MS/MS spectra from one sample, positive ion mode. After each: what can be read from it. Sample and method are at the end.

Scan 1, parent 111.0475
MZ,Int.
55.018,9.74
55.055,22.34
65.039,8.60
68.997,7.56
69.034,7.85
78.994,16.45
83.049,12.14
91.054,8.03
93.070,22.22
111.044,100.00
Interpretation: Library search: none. No confident formula. Elutes at 15.2 min.

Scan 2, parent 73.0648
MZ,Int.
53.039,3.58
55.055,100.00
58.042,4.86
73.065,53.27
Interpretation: C4H9O+; most likely C4H8O as [M+H]+. No structure assigned. Elutes at 15.2 min.
Possible structures for C4H8O [M+H]+ (probability): Butanone, CCC(C)=O: 0.47; 2-methylpropanal, CC(C)C=O: 0.11; none of these: 0.42
Peaks: 55.055: C4H7+ (H2O lost); 73.065: precursor

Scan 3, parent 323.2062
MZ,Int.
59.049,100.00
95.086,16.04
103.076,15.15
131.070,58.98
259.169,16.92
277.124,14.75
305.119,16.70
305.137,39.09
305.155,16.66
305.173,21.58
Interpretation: C15H31O7+; most likely C15H30O7 as [M+H]+. No structure assigned. This scan alone may not settle the call. Elutes at 15.2 min.
Possible structures for C15H30O7 [M+H]+ (probability): CC(O)COC(C)COC(C)COC(C)COC(C)C(=O)O (in silico): 0.15; CC(O)COC(C)COC(C)COC(C)COCCC(=O)O: 0.03; none of these: 0.82
Peaks: 59.049: C3H7O+; 95.086: C7H11+; 103.076: C5H11O2+; 131.070: C6H11O3+

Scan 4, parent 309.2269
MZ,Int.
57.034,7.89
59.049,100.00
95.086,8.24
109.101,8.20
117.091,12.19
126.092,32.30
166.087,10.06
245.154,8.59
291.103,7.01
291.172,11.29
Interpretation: C15H33O6+; most likely C15H32O6 as [M+H]+. No structure assigned. Elutes at 15.2 min.
Peaks: 57.034: C3H5O+; 59.049: C3H7O+; 95.086: C7H11+; 109.101: C8H13+; 117.091: C6H13O2+

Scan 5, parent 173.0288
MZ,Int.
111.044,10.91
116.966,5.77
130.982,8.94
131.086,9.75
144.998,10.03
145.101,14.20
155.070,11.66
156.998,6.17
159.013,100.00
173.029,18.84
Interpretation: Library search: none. No confident formula. Losses from the precursor: C2H4 to 144.998. By mass alone: 111.044 C6H7O2+. Elutes at 15.3 min.

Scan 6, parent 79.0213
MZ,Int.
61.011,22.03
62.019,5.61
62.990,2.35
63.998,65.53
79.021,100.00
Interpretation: Dimethyl sulfoxide, C[S+](C)[O-]; C2H6OS, [M+H]+. No standard was run. Elutes at 15.3 min.
Possible structures for C2H6OS [M+H]+ (probability): Dimethyl sulfoxide, C[S+](C)[O-]: 0.90; none of these: 0.10
Peaks: 61.011: C2H5S+ (H2O lost); 79.021: precursor

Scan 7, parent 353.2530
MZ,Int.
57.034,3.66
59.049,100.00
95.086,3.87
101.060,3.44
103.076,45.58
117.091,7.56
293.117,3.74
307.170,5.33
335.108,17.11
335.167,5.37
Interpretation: [M+H]+ of C17H36O7; a weak lead is CC(O)COC(C)COC(C)COC(C)COC(C)COC(C)O or something close to it. Elutes at 15.3 min.
Possible structures for C17H36O7 [M+H]+ (probability): CC(O)COC(C)COC(C)COC(C)COC(C)COC(C)O: 0.08; CC(O)COC(C)COC(C)COC(C)COC(C)COCCO (in silico): 0.08; CC(CO)OCC(C)OCC(C)OCC(C)OCC(C)OCCO (in silico): 0.05; none of these: 0.79
Peaks: 59.049: C3H7O+; 103.076: C5H11O2+; 117.091: C6H13O2+

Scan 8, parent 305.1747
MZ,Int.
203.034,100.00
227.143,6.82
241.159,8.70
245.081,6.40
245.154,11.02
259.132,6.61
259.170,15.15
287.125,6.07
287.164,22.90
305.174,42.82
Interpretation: Ion formula C18H25O4+; adduct and structure open. Elutes at 15.3 min.

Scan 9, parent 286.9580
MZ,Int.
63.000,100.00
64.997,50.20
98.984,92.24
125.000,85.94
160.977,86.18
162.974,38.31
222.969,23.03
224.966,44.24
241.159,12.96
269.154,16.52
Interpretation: [M+H]+ of C6H12Cl3O4P; best candidate, uncertain: Tris(2-chloroethyl) phosphate, O=P(OCCCl)(OCCCl)OCCCl. What was isolated is the M+2 isotope of that ion. Elutes at 15.3 min.

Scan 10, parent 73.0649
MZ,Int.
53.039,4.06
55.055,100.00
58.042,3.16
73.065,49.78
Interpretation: C4H9O+; most likely C4H8O as [M+H]+. No structure assigned. Elutes at 15.4 min.
Possible structures for C4H8O [M+H]+ (probability): Butanone, CCC(C)=O: 0.47; 2-methylpropanal, CC(C)C=O: 0.11; none of these: 0.42
Peaks: 55.055: C4H7+ (H2O lost); 73.065: precursor

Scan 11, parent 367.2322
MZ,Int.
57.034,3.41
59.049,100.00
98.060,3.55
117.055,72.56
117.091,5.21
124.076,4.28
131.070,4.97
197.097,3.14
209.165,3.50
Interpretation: Best ion formula, uncertain: C17H35O8+. Elutes at 15.4 min.
Peaks: 59.049: C3H7O+; 117.055: C5H9O3+; 117.091: C6H13O2+; 131.070: C6H11O3+

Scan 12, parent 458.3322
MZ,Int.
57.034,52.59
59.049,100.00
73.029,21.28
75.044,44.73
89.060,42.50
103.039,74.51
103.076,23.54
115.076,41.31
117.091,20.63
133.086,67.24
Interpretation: Best ion formula, uncertain: C21H48NO9+. Elutes at 15.4 min.
Peaks: 57.034: C3H5O+; 59.049: C3H7O+; 73.029: C3H5O2+; 75.044: C3H7O2+; 89.060: C4H9O2+; 103.039: C4H7O3+; 103.076: C5H11O2+; 115.076: C6H11O2+; 117.091: C6H13O2+; 133.086: C6H13O3+

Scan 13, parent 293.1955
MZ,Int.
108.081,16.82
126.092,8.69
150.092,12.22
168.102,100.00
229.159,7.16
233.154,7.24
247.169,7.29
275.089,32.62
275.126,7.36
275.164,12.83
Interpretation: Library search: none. No confident formula. By mass alone: 126.092 C7H12NO+, 108.081 C7H10N+. Elutes at 15.4 min.

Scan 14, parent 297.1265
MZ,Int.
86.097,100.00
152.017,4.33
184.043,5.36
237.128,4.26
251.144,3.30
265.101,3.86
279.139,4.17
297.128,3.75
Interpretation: [M+H]+ of C14H20N2O3S; a weak lead is H-Phe-Met-OH, CSCCC(NC(=O)C(N)Cc1ccccc1)C(=O)O or something close to it. The call may need more than this one scan. Elutes at 15.4 min.
Possible structures for C14H20N2O3S [M+H]+ (probability): H-Phe-Met-OH, CSCCC(NC(=O)C(N)Cc1ccccc1)C(=O)O: 0.36; none of these: 0.64
Peaks: 86.097: C5H12N+; 152.017: C7H6NOS+; 184.043: C8H10NO2S+; 297.128: precursor

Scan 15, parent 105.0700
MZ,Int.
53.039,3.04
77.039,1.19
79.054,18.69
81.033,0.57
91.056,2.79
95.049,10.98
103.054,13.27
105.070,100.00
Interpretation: Ion formula C8H9+; adduct and structure open. Elutes at 15.4 min.

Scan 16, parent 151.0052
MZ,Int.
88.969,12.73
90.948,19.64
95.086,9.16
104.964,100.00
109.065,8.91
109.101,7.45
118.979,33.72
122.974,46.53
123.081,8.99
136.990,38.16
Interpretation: Reads as inorganic or metal-containing ion. Elutes at 15.4 min.

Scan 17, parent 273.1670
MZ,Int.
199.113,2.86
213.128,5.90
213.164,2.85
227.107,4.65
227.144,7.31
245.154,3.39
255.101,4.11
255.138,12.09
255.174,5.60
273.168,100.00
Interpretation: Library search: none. No confident formula. Elutes at 15.4 min.

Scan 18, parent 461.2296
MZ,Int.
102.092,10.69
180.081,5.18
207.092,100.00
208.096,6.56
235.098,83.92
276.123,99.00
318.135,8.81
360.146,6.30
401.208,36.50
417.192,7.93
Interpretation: C25H29N6O3+; most likely C25H28N6O3 as [M+H]+. No structure assigned. Elutes at 15.4 min.
Peaks: 102.092: C5H12NO+; 180.081: C13H10N+; 207.092: C14H11N2+; 235.098: C14H11N4+; 318.135: C18H16N5O+; 360.146: C20H18N5O2+; 401.208: C23H25N6O+ (C2H4O2 lost); 417.192: C24H25N4O3+ (CH4N2 lost)

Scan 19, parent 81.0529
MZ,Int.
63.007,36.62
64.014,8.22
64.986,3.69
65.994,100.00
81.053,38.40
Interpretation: Best ion formula, uncertain: C5H6N+. What was isolated is the M+1 isotope of that ion. Elutes at 15.4 min.

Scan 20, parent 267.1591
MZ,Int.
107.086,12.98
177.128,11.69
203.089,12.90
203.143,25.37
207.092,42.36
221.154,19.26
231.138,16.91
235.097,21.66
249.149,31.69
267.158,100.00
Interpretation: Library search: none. No confident formula. Losses from the precursor: H2O to 249.149, 2 H2O to 231.138, CH2O2 to 221.154, CH2O2 + H2O to 203.143. By mass alone: 107.086 C8H11+. Elutes at 15.5 min.

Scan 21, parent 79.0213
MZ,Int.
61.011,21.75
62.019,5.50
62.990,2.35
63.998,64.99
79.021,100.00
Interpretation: Dimethyl sulfoxide, C[S+](C)[O-]; C2H6OS, [M+H]+. No standard was run. Elutes at 15.5 min.
Possible structures for C2H6OS [M+H]+ (probability): Dimethyl sulfoxide, C[S+](C)[O-]: 0.90; none of these: 0.10
Peaks: 61.011: C2H5S+ (H2O lost); 79.021: precursor

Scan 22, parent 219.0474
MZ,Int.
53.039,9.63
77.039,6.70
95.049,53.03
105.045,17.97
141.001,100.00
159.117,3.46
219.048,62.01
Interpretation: Likely Diphenylsulfone, O=S(=O)(c1ccccc1)c1ccccc1 (C12H10O2S, [M+H]+). Likely class: Benzene and substituted derivatives. Elutes at 15.5 min.
Possible structures for C12H10O2S [M+H]+ (probability): Diphenylsulfone, O=S(=O)(c1ccccc1)c1ccccc1: 0.90; none of these: 0.10
Peaks: 53.039: C4H5+; 77.039: C6H5+ phenyl; 95.049: C6H7O+; 141.001: C6H5O2S+ (*S(=O)(=O)c1ccccc1); 219.048: precursor

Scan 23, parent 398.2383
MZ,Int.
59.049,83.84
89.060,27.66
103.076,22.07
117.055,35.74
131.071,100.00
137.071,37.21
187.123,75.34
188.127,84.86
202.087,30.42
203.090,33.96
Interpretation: Ion formula C17H36NO9+; adduct and structure open. Likely class: Carboxylic acids and derivatives. This scan alone may not settle the call. Elutes at 15.5 min.
Peaks: 59.049: C3H7O+; 89.060: C4H9O2+; 103.076: C5H11O2+; 117.055: C5H9O3+; 131.071: C6H11O3+; 202.087: C12H12NO2+

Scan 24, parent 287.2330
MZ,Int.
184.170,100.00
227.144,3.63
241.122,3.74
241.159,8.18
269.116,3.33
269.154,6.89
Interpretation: [M+H]+ of C15H30N2O3; best candidate, uncertain: carboxymethyl-dimethyl-[3-(octanoylamino)propyl]azanium, CCCCCCCC(=O)NCCC[N+](C)(C)CC(=O)[O-]. Another ion of the same compound would help confirm this. Elutes at 15.5 min.
Peaks: 184.170: C11H22NO+

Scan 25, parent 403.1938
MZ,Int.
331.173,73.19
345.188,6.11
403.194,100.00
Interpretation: Best ion formula, uncertain: C17H32NaO9+. Elutes at 15.5 min.
Peaks: 331.173: C14H28NaO7+ (C3H4O2 lost); 345.188: C15H30NaO7+ (C2H2O2 lost); 403.194: precursor

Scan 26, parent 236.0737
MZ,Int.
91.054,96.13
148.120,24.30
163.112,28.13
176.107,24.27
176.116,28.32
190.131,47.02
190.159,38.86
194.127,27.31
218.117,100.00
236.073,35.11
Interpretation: Best ion formula, uncertain: C12H14NO2S+. Another ion of the same compound would help confirm this. Elutes at 15.5 min.

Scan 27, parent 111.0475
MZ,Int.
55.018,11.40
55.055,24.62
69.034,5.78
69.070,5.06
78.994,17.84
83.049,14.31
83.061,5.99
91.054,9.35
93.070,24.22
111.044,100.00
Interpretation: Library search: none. No confident formula. Elutes at 15.5 min.

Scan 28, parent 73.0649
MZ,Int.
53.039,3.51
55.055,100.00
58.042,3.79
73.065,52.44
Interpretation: C4H9O+; most likely C4H8O as [M+H]+. No structure assigned. Elutes at 15.5 min.
Possible structures for C4H8O [M+H]+ (probability): Butanone, CCC(C)=O: 0.47; 2-methylpropanal, CC(C)C=O: 0.11; none of these: 0.42
Peaks: 55.055: C4H7+ (H2O lost); 73.065: precursor

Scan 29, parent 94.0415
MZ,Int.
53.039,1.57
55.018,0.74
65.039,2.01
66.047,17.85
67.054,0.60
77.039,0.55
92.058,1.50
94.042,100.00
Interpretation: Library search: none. No confident formula. Losses from the precursor: CO to 66.047. By mass alone: 65.039 C5H5+, 53.039 C4H5+. Elutes at 15.6 min.

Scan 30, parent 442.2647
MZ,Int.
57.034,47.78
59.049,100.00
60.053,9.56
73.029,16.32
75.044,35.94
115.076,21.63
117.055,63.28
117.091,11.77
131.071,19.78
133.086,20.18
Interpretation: C19H40NO10+; most likely C19H36O10 as [M+NH4]+. No structure assigned. Elutes at 15.6 min.
Peaks: 57.034: C3H5O+; 59.049: C3H7O+; 73.029: C3H5O2+; 75.044: C3H7O2+; 115.076: C6H11O2+; 117.055: C5H9O3+; 117.091: C6H13O2+; 131.071: C6H11O3+; 133.086: C6H13O3+

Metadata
Instrument: Q Exactive HF
Study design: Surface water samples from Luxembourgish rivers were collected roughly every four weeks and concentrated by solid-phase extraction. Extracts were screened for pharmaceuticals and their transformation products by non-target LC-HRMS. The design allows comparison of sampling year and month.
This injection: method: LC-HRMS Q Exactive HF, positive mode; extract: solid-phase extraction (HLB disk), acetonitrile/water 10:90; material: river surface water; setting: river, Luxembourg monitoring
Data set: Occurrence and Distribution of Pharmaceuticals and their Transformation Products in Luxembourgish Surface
